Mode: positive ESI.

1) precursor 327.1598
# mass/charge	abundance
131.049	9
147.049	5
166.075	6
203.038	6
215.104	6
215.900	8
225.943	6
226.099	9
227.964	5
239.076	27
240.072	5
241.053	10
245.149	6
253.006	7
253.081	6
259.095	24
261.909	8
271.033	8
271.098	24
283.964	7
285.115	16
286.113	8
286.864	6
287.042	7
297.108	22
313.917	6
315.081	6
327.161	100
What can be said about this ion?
Ion formula probably C20H23O4+. RT = 324 s

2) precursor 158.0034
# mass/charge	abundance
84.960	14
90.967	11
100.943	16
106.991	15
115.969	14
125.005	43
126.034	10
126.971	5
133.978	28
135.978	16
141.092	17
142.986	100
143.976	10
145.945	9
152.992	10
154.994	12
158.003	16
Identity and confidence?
Likely inorganic or metal-containing ion. RT = 349 s

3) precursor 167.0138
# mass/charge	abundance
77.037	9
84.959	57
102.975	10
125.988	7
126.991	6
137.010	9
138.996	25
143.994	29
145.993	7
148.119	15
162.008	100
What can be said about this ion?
Reads as calcium adduct ion (CaC5H7N2O2+). This scan alone may not settle the call. RT = 345 s

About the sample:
Organism or sample type: Citrus sinensis
MS platform: maXis 4G
Preparation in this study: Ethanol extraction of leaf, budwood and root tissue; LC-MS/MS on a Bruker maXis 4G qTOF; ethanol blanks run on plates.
Genotype: rootstock Swingle
Material: Roots
Strain: Hamlin scion
Health: Sick
Disease rating: 5
Extract: ethanol
Setting: orchard grove
Project: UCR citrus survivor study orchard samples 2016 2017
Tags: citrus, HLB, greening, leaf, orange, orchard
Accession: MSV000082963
